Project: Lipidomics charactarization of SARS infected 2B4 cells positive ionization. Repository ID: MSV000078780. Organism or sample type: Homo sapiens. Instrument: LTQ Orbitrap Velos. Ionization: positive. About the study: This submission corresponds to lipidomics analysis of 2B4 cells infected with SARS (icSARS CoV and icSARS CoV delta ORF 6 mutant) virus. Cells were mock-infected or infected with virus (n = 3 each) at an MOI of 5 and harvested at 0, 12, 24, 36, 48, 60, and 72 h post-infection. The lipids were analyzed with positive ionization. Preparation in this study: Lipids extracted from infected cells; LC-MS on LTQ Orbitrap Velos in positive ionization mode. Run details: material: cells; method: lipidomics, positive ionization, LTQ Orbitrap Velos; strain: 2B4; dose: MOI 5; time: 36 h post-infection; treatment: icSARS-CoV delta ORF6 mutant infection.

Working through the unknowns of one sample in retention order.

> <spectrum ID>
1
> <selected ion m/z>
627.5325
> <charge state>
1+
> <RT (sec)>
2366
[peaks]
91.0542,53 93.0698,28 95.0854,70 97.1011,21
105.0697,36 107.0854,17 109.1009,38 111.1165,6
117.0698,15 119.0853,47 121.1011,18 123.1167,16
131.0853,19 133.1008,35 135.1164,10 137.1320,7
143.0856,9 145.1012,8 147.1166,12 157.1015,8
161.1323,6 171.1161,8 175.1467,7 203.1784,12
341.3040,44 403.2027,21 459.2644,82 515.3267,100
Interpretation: Best ion formula, uncertain: C41H71O4+. Estimated probability 0.89.
Annotated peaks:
- 91.0542: C7H7+
- 93.0698: C7H9+
- 95.0854: C7H11+
- 97.1011: C7H13+
- 105.0697: C8H9+
- 107.0854: C8H11+
- 109.1009: C8H13+
- 111.1165: C8H15+
- 117.0698: C9H9+
- 119.0853: C9H11+
- 121.1011: C9H13+
- 123.1167: C9H15+
- 131.0853: C10H11+
- 133.1008: C10H13+
- 135.1164: C10H15+
- 137.1320: C10H17+
- 143.0856: C11H11+
- 145.1012: C11H13+
- 147.1166: C11H15+
- 157.1015: C12H13+
- 161.1323: C12H17+
- 171.1161: C13H15+
- 203.1784: C15H23+
- 341.3040: C21H41O3+

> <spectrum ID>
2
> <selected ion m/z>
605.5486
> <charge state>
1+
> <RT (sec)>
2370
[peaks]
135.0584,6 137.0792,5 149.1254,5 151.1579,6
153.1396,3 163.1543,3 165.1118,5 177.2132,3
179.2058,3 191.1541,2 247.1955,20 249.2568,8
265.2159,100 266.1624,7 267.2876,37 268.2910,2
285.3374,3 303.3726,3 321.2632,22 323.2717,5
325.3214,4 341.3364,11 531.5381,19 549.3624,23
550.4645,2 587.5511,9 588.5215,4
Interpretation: Best ion formula, uncertain: C39H73O4+.

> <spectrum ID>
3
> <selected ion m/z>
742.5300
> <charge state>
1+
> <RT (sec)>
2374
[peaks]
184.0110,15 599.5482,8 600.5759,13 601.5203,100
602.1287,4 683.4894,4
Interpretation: Best ion formula, uncertain: C39H78NNaO8P+. A better scan would help confirm this. Estimated probability 0.66.

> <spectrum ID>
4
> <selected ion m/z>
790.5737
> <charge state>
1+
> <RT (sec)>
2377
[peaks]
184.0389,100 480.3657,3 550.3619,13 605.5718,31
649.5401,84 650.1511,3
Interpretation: Ion C46H81NO7P+, likely [M+H]+ of C46H80NO7P; structure open. A better scan would help confirm this. Estimated probability 0.79.
Annotated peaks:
- 184.0389: C11H6NO2+
- 550.3619: C31H53NO5P+

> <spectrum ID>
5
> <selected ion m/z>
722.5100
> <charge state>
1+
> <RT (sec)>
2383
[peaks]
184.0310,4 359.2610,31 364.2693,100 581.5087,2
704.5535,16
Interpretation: Best ion formula, uncertain: C41H73NO7P+.

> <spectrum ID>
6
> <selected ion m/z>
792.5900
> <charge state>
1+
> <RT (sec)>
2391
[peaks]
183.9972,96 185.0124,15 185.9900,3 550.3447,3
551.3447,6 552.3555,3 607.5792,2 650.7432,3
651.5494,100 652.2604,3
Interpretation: Best ion formula, uncertain: C46H83NO7P+. A better scan would help confirm this.

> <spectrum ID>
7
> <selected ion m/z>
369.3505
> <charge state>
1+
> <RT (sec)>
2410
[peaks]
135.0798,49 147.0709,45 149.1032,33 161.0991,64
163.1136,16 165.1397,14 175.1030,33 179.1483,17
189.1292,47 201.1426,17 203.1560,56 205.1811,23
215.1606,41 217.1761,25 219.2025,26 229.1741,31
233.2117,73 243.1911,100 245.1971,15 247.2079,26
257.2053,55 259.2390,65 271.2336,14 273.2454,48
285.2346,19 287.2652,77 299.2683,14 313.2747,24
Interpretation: Best ion formula, uncertain: C27H45+. A better scan would help confirm this. Much of the strong signal is not assigned to this ion.

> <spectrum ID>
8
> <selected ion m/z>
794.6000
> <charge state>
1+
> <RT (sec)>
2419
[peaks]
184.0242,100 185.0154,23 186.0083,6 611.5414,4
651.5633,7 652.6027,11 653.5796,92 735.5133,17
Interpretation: Best ion formula, uncertain: C46H85NO7P+. A better scan would help confirm this. Estimated probability 0.57.
Annotated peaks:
- 652.6027: C44H78NO2+ (C2H7O5P lost)

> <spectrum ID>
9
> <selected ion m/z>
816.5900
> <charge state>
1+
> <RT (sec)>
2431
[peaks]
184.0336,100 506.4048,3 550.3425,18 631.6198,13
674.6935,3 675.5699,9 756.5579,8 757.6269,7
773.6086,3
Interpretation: Best ion formula, uncertain: C46H84NNaO7P+. Another ion of the same compound would help confirm this.

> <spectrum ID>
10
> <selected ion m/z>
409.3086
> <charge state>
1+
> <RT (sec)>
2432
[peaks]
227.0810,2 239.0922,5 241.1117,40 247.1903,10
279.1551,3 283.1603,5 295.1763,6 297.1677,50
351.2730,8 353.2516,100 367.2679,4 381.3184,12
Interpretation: Best ion formula, uncertain: C28H41O2+. A better scan would help confirm this. Much of the strong signal is not assigned to this ion.

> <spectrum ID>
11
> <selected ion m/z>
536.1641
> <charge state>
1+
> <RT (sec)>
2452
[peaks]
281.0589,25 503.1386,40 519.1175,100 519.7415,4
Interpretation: Likely siloxane background ion. A better scan would help confirm this. Estimated probability 0.93.

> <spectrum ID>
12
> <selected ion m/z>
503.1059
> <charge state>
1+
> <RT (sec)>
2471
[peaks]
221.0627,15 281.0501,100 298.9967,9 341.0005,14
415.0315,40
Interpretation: Likely siloxane background ion. A better scan would help confirm this. Estimated probability 0.93.

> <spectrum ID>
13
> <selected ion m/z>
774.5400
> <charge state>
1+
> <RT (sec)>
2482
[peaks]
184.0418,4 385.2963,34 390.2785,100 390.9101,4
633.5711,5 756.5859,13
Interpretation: Best ion formula, uncertain: C45H77NO7P+. Class: Glycerophospholipids. A better scan would help confirm this. Estimated probability 0.86.
Annotated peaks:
- 390.2785: C27H36NO+

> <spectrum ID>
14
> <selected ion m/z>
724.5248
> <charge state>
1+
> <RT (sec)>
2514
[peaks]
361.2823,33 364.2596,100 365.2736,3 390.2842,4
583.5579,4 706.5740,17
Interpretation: Best ion formula, uncertain: C41H75NO7P+. Class: Glycerophospholipids. Estimated probability 0.82.
Annotated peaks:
- 364.2596: C18H39NO4P+

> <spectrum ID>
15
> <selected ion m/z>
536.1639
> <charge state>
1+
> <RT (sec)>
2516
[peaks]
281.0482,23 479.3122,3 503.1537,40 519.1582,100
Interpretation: Likely siloxane background ion. A better scan would help confirm this. Estimated probability 0.93.

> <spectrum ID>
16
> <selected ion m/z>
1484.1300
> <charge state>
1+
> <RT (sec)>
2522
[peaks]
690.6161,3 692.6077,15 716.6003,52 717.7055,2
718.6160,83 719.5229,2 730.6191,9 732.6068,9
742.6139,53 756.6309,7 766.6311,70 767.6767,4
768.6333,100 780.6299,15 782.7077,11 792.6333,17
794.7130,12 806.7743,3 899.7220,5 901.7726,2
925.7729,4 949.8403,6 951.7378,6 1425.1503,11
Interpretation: Best ion formula, uncertain: C84H161N2O14P2+. Another ion of the same compound would help confirm this. Much of the strong signal is not assigned to this ion.

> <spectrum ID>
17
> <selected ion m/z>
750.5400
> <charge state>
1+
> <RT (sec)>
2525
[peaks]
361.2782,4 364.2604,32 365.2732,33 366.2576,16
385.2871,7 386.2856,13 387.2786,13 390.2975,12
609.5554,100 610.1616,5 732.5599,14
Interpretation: Best ion formula, uncertain: C43H77NO7P+. A better scan would help confirm this.

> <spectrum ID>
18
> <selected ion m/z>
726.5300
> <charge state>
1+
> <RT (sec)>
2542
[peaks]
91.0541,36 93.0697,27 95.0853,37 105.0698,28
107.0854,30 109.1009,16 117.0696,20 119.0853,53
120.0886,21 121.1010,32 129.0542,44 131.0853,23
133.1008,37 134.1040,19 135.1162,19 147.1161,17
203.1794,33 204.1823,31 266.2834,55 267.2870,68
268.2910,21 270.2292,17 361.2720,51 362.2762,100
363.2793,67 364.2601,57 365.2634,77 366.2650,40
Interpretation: Best ion formula, uncertain: C41H75NO7P+. The selected precursor is its M+2 isotope peak. Estimated probability 0.69.

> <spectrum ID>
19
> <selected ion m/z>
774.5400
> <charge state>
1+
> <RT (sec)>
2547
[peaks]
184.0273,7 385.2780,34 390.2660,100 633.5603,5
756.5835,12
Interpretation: Composition C45H77NO7P+; not identified further. Class: Glycerophospholipids. A better scan would help confirm this. Estimated probability 0.97.
Annotated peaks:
- 633.5603: C44H73O2+ (CH4NO5P lost)
